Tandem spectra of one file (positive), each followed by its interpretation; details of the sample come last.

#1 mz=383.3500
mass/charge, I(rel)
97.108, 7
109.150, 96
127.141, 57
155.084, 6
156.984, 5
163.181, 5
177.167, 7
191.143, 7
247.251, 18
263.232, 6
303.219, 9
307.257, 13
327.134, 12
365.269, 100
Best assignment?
Tentative composition C24H47O3+. A better scan would help confirm this. Much of the strong signal is not assigned to this ion. Retention 29.5 min.

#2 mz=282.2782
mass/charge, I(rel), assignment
95.085, 11, C7H11+
97.101, 17, C7H13+
100.076, 7, C5H10NO+
109.101, 9, C8H13+
111.117, 11, C8H15+
114.091, 13, C6H12NO+
121.101, 9, C9H13+
128.107, 10, C7H14NO+
135.117, 13, C10H15+
149.132, 11, C11H17+
163.148, 8, 
247.242, 38, C18H31+ loss of H2O + NH3
265.252, 33, C18H33O+ loss of NH3
282.279, 100, C18H36NO+ (precursor)
Annotation?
Tentatively the lipid FA 18:1 amide (C18H35NO, [M+H]+). Confidence 0.50. Retention 29.6 min.

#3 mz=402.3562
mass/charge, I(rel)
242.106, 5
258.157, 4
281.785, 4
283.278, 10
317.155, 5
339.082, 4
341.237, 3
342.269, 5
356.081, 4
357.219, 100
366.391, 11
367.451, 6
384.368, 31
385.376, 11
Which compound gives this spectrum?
Tentative composition C23H48NO4+. A better scan would help confirm this. Much of the strong signal is not assigned to this ion. Retention 29.7 min.

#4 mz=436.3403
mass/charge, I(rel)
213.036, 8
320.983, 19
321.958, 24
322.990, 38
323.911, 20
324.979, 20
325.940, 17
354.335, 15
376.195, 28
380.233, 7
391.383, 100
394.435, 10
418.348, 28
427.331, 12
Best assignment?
Tentative composition C26H46NO4+. Much of the strong signal is not assigned to this ion. Retention 29.8 min.

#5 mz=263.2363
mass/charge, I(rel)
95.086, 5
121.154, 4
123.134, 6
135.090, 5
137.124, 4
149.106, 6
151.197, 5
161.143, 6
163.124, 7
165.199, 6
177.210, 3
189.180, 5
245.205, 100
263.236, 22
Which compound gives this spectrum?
Ion formula C18H31O+; adduct and structure open. A better scan would help confirm this. Retention 29.9 min.

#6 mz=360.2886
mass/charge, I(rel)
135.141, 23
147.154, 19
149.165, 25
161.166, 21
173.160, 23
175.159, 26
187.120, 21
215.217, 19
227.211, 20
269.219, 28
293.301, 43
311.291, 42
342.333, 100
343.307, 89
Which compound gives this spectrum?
Ion formula C23H38NO2+; adduct and structure open. A better scan would help confirm this. Much of the strong signal is not assigned to this ion. Retention 30.0 min.

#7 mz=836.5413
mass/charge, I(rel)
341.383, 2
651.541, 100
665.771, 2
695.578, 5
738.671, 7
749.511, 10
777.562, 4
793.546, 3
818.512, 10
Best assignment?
Tentative composition C46H79NO10P+. Retention 30.1 min.

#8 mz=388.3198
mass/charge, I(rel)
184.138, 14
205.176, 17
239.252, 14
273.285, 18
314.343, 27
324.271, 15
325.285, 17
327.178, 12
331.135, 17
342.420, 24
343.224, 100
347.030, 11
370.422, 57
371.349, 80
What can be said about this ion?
Tentative composition C25H42NO2+. Retention 30.2 min.

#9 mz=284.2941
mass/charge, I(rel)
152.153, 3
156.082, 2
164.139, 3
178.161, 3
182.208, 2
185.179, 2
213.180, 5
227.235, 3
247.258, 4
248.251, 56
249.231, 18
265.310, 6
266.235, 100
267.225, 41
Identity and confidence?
Tentative composition C18H38NO+. Retention 30.3 min.

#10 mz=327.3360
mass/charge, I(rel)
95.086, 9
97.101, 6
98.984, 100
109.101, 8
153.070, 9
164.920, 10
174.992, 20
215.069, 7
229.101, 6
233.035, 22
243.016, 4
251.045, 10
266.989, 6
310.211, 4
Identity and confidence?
By mass alone: 109.101 C8H13+, 97.101 C7H13+, 95.086 C7H11+. Retention 30.3 min.

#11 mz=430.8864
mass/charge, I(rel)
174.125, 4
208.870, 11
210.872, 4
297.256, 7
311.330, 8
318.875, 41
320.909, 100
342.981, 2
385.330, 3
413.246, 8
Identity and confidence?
Likely inorganic or metal-containing ion. A better scan would help confirm this. Confidence 0.78. Retention 30.4 min.

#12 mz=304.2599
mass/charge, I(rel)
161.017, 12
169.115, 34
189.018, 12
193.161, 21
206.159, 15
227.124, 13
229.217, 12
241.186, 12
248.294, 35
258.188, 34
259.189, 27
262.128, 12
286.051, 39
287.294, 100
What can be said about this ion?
Ion formula C18H35NNaO+; adduct and structure open. Another ion of the same compound would help confirm this. Retention 30.4 min.

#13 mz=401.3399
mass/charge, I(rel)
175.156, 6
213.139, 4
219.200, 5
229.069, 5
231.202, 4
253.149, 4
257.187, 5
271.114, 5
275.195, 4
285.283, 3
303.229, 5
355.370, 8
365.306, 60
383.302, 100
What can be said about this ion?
Ion formula C27H45O2+; adduct and structure open. A better scan would help confirm this. Much of the strong signal is not assigned to this ion. Retention 30.6 min.

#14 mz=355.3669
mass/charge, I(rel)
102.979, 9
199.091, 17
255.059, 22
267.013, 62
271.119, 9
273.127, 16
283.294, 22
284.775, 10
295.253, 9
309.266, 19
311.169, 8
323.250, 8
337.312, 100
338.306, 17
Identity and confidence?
Likely siloxane background ion. A better scan would help confirm this. Confidence 0.93. Retention 30.6 min.

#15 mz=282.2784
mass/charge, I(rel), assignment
95.086, 11, C7H11+
97.101, 16, C7H13+
100.076, 7, C5H10NO+
109.101, 9, C8H13+
111.117, 11, C8H15+
114.091, 11, C6H12NO+
121.101, 9, C9H13+
128.107, 10, C7H14NO+
135.117, 14, C10H15+
149.132, 12, C11H17+
163.148, 8, 
247.242, 39, C18H31+ loss of H2O + NH3
265.252, 32, C18H33O+ loss of NH3
282.279, 100, C18H36NO+ (precursor)
Best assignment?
Tentatively the lipid FA 18:1 amide (C18H35NO, [M+H]+). Confidence 0.53. Retention 30.7 min.

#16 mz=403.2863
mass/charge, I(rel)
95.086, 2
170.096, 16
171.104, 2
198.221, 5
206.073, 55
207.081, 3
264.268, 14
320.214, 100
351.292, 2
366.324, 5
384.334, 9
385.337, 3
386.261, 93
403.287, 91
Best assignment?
Neutral losses: NH3 to 386.261. By mass alone: 170.096 C12H12N+. Ranked ion formulas (unconfirmed): C25H40ClN2+ (82% of fragment height). Retention 30.7 min.

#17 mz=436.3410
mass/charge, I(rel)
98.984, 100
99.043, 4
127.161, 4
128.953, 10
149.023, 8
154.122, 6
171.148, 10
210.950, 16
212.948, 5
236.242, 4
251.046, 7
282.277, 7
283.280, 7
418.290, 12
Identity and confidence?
Tentative composition C26H46NO4+. A better scan would help confirm this. Much of the strong signal is not assigned to this ion. Retention 30.8 min.

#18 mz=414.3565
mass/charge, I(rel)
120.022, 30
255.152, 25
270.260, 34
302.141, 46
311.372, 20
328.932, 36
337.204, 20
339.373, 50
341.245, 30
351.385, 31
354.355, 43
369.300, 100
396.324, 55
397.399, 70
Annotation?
Tentative composition C24H48NO4+. Retention 30.9 min.

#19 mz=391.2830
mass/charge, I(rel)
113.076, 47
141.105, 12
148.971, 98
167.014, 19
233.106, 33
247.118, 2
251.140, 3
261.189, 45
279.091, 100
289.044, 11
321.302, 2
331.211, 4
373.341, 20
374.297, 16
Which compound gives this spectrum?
Tentative composition C24H39O4+. A better scan would help confirm this. Much of the strong signal is not assigned to this ion. Retention 31.0 min.

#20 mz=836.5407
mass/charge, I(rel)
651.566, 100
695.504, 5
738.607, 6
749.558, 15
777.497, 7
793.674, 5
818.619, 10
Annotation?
Ion formula C46H79NO10P+; adduct and structure open. A better scan would help confirm this. Retention 31.1 min.

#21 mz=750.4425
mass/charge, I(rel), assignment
185.005, 3, 
241.129, 2, 
314.075, 41, C13H13N3NaO5+
370.131, 17, 
532.291, 100, 
533.377, 3, 
588.295, 11, 
606.694, 6, 
651.562, 9, 
652.606, 4, 
731.619, 3, 
732.523, 2, 
Best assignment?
Ion C44H61N3NaO6+, likely [M+Na]+ of C44H61N3O6; structure open. A better scan would help confirm this. Confidence 0.80. Retention 31.1 min.
Structure candidates for C44H61N3O6 [M+Na]+, most likely first: 17% CC(C)(C)c1cc(Cn2c(=O)n(Cc3cc(C(C)(C)C)c(O)c(C(C)(C)C)c3)c(=O)n(Cc3cc(C(C)(C)C)c(O)c(C(C)(C)C)c3)c2=O)ccc1O; 83% something else

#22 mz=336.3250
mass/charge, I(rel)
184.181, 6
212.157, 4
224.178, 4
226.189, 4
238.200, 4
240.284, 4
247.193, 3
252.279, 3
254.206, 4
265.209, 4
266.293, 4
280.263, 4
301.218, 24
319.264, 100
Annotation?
Ion formula C22H42NO+; adduct and structure open. A better scan would help confirm this. Much of the strong signal is not assigned to this ion. Retention 31.3 min.

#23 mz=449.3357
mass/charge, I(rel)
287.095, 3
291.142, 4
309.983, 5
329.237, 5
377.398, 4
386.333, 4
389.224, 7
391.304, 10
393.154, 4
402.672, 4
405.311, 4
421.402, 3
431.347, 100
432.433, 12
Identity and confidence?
Tentative composition C26H45N2O4+. A better scan would help confirm this. Retention 31.3 min.

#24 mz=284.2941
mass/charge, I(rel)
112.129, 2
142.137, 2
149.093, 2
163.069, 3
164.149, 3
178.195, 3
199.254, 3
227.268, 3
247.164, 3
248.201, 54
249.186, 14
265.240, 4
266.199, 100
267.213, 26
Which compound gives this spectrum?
Tentative composition C18H38NO+. A better scan would help confirm this. Much of the strong signal is not assigned to this ion. Retention 31.4 min.

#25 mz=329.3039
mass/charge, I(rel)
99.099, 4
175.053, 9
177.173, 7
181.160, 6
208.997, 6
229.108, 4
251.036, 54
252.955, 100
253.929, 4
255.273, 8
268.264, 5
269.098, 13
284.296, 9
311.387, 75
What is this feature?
Tentative composition C20H41O3+. Much of the strong signal is not assigned to this ion. Retention 31.4 min.

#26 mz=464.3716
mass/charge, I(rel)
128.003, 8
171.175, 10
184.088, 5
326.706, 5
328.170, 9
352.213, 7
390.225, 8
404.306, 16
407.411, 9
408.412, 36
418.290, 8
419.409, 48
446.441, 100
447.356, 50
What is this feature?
Tentative composition C28H50NO4+. A better scan would help confirm this. Retention 31.5 min.

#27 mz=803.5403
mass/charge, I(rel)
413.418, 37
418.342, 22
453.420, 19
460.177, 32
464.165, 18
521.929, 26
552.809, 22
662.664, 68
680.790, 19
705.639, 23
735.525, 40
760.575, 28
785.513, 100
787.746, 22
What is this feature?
Tentative composition C48H76NaO8+. A better scan would help confirm this. Retention 31.6 min.

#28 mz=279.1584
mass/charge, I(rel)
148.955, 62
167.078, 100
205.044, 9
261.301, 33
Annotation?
Ion formula C16H23O4+; adduct and structure open. A better scan would help confirm this. Much of the strong signal is not assigned to this ion. Retention 31.7 min.

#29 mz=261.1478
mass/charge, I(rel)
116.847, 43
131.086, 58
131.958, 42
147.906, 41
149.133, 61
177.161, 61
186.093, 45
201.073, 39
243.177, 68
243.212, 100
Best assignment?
Tentative composition C16H21O3+. A better scan would help confirm this. Retention 31.7 min.

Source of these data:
Species: Mus musculus
Acquired on: LTQ Orbitrap Velos
Material: brain cortex
Time: 1 days
Treatment: mock (PBS)
Extract: MPLEx chloroform/methanol, lipid phase
Strain: C57BL/6J
Method: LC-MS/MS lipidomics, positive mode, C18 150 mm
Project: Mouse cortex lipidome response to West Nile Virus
